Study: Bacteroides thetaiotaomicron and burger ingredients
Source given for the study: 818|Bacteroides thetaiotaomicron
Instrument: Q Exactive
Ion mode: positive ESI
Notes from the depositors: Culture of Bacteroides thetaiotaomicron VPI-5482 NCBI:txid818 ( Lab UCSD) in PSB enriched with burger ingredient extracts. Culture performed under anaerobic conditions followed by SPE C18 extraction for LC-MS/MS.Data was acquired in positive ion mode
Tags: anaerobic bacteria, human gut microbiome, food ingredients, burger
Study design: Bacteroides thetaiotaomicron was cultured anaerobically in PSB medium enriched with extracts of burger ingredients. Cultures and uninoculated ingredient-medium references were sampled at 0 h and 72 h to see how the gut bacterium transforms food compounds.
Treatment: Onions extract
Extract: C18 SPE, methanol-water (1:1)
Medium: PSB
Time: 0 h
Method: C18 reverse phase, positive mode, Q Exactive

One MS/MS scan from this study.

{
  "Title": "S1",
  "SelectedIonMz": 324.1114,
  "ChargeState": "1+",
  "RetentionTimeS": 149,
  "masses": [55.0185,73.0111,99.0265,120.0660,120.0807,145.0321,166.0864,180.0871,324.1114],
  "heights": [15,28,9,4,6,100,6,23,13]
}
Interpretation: C12H22NO7S+; most likely C12H21NO7S as [M+H]+. No structure assigned. Confidence 0.81.
Peaks:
m/z 324.1114 C12H22NO7S+ (precursor)
m/z 180.0871 C6H14NO5+
m/z 166.0864 C9H12NO2+
m/z 145.0321 C6H9O2S+
m/z 120.0807 C8H10N+
m/z 120.0660 C4H10NO3+
m/z 99.0265 C5H7S+
m/z 73.0111 C3H5S+
m/z 55.0185 C3H3O+
Candidates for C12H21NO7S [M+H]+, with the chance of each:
C=CCSCC(NCC(=O)C(O)C(O)C(O)CO)C(=O)O 44%
C=CCSCC(NC1(CO)OC(CO)C(O)C1O)C(=O)O 5%
C=CCSCC(NC(C=O)C(O)C(O)C(O)CO)C(=O)O (in silico) 3%
none of these 48%
